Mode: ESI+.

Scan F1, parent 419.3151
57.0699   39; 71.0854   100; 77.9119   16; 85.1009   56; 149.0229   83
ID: Tentative formulas, best first: C26H43O4+ 0.90. Under C26H43O4+: main product ions: 149.0229 C8H5O3+, 85.1009 C6H13+, 71.0854 C5H11+, 57.0699 C4H9+. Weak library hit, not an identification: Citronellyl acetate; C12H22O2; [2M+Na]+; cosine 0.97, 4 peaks.

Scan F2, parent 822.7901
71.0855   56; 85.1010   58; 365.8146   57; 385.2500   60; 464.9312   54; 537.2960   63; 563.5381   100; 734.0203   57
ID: Ion formula probably C52H104NO5+.

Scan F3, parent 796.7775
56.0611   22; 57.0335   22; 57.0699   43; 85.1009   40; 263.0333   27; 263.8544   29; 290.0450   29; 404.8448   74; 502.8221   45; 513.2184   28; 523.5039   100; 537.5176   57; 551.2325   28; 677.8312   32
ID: Formula: undetermined. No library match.

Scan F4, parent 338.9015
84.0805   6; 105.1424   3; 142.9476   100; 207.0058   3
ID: Likely inorganic or metal-containing ion. Confidence 0.65.

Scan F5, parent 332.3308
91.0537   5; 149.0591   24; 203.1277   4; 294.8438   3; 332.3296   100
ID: Ion formula probably C23H42N+.

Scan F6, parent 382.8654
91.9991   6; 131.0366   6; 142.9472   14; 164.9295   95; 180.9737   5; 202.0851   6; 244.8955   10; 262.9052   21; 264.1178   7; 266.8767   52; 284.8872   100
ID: Likely inorganic or metal-containing ion. Confidence 0.80.

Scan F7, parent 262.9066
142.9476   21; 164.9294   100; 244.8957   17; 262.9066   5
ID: Likely inorganic or metal-containing ion. Confidence 0.80.

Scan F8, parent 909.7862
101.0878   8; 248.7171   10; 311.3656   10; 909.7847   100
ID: Ion formula C57H106NaO6+; adduct and structure open. Another ion of the same compound would help confirm this.

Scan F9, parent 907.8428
77.0253   30 C5H3N+•; 364.1705   36; 500.9373   37; 578.5203   38; 607.5511   100; 608.5558   65; 633.5651   76 C40H75NO4+•
ID: Ion formula probably C56H111N2O6+. Another ion of the same compound would help confirm this. Confidence 0.85.

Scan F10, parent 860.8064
71.0853   53 C5H11+; 74.9033   40; 85.1012   47 C6H13+; 237.8830   53; 238.7417   52; 257.0335   51; 587.5381   100 C39H71O3+; 589.5510   62 C39H73O3+; 715.1028   56
ID: Ion formula probably C55H106NO5+.

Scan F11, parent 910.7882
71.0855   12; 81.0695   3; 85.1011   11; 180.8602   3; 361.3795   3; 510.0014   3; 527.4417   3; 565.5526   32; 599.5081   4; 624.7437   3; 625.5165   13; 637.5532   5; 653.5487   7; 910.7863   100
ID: Formula: undetermined. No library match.

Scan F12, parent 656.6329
147.1159   13 C11H15+; 161.1320   13 C12H17+; 192.8698   12; 369.3512   100 C27H45+
ID: [M+NH4]+ of C44H78O2; probably CCCCCCCCCCCCCCCCC(=O)OC1CCC2(C)C(=CCC3C2CCC2(C)C(C(C)CCCC(C)C)CCC32)C1 or a near isomer. Confidence 0.81.
Possible structures for C44H78O2 [M+NH4]+ (probability): 0.43 CCCCCCCCCCCCCCCCC(=O)OC1CCC2(C)C(=CCC3C2CCC2(C)C(C(C)CCCC(C)C)CCC32)C1; 0.09 CCCCCCCCCCCCCCCC(=O)OC1CCC2(C)C(=CCC3C2CCC2(C)C(C(C)CCCCC(C)C)CCC32)C1; 0.04 CCCCCCCCCCCCCCC(=O)OC1CCC2(C)C(=CCC3C2CCC2(C)C(C(C)CCC(CC)C(C)C)CCC32)C1; 0.44 other

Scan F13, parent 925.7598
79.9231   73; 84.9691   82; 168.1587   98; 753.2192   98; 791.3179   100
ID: Ion formula C57H106KO6+; adduct and structure open. Another ion of the same compound would help confirm this. Some main peaks are unassigned, so the spectrum may be mixed.

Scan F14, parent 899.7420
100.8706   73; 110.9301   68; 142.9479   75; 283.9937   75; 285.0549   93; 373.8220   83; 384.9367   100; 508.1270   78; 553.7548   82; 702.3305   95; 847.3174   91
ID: Ion formula probably C55H104KO6+. Another ion of the same compound would help confirm this. Some main peaks are unassigned, so the spectrum may be mixed.

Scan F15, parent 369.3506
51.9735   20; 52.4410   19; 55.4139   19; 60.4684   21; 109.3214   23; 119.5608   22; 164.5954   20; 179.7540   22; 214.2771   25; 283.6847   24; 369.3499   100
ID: Ion formula C27H45+; adduct and structure open. A better scan would help confirm this. Some main peaks are unassigned, so the spectrum may be mixed.

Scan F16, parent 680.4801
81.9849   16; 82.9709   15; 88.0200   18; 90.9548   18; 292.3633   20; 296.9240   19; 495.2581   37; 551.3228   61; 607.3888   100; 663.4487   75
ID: Ion formula probably C42H67NO4P+. A better scan would help confirm this.

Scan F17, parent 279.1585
57.0700   21 C4H9+; 149.0228   100 C8H5O3+; 164.9293   4; 167.0331   2
ID: [M+H]+ of C16H22O4; a weak lead is Dibutyl phthalate, CCCCOC(=O)c1ccccc1C(=O)OCCCC or something close to it. Confidence 0.55.
Possible structures for C16H22O4 [M+H]+ (probability): 0.55 Dibutyl phthalate, CCCCOC(=O)c1ccccc1C(=O)OCCCC; 0.11 Diisobutyl phthalate, CC(C)COC(=O)c1ccccc1C(=O)OCC(C)C; 0.34 other

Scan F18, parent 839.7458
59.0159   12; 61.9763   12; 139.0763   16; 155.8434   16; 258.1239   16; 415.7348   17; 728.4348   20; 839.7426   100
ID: Ion formula C53H100NaO5+; adduct and structure open. Another ion of the same compound would help confirm this.

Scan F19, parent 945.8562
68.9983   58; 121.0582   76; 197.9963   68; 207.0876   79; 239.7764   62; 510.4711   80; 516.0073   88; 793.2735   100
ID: Ion formula probably C59H113N2O6+. Another ion of the same compound would help confirm this. Some main peaks are unassigned, so the spectrum may be mixed.

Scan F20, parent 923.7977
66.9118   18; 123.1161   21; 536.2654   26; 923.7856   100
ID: Ion formula C58H108NaO6+; adduct and structure open. Another ion of the same compound would help confirm this.

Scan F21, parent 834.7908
67.0540   3; 83.0850   3; 95.0852   6 C7H11+; 98.0197   3; 116.8578   3; 178.1510   3; 211.2543   3; 240.2683   6 C16H34N+; 549.4874   14 C35H65O4+; 551.4987   11 C35H67O4+; 577.4297   5; 577.5170   100 C37H69O4+; 666.1562   3
ID: Ion formula probably C53H104NO5+.

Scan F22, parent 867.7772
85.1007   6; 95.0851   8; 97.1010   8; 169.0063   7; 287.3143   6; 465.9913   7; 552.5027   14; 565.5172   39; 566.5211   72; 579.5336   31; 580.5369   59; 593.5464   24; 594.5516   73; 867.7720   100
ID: Ion formula C55H104NaO5+; adduct and structure open. Another ion of the same compound would help confirm this.

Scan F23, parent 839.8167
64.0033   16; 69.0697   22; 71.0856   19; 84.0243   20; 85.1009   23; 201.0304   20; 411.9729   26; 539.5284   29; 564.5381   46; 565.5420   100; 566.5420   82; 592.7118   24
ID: Formula: undetermined. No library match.

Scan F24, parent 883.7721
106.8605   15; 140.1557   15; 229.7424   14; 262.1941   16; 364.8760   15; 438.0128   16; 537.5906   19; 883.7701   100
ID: Ion formula C55H104NaO6+; adduct and structure open. Another ion of the same compound would help confirm this.

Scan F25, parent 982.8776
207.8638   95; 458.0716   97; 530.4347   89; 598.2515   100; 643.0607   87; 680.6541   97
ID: Ion formula probably C63H116NO6+. Some main peaks are unassigned, so the spectrum may be mixed.

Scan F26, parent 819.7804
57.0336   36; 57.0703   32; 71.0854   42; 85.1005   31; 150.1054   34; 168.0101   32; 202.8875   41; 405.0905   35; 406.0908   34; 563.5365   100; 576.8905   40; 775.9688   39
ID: Ion formula probably C53H103O5+.

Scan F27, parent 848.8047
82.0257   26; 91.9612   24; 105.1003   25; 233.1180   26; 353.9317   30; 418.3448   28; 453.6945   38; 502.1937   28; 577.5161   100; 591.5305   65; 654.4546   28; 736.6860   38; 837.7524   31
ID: Ion formula probably C54H106NO5+. A better scan would help confirm this.

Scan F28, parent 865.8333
69.0698   42 C5H9+; 71.0854   33 C5H11+; 83.0853   40 C6H11+; 123.0283   30 C3H7O5+; 236.1498   28; 404.9880   29; 565.5427   83; 566.5427   50; 590.5507   40; 591.5563   66; 592.5629   100 C38H74NO3+; 733.2440   35; 744.4481   34; 814.7561   31
ID: Ion formula probably C54H109N2O5+. Another ion of the same compound would help confirm this. Confidence 0.88.

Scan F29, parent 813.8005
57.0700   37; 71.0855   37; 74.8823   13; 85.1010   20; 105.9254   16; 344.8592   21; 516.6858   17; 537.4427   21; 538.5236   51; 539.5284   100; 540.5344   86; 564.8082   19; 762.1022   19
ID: Formula: undetermined. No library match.

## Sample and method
Organism or sample type: Homo sapiens
MS platform: Thermo Q Exactive Orbitrap
Extract: butanol-methanol 1:1
Material: prostate cancer cells
Strain: CWR22res
Genotype: empty vector control
Run details: chromatography: Reversed phase; Acquity CSH C18 (100 x 2.1mm, 1.7um); condition: CWR22res_EV
Dataset: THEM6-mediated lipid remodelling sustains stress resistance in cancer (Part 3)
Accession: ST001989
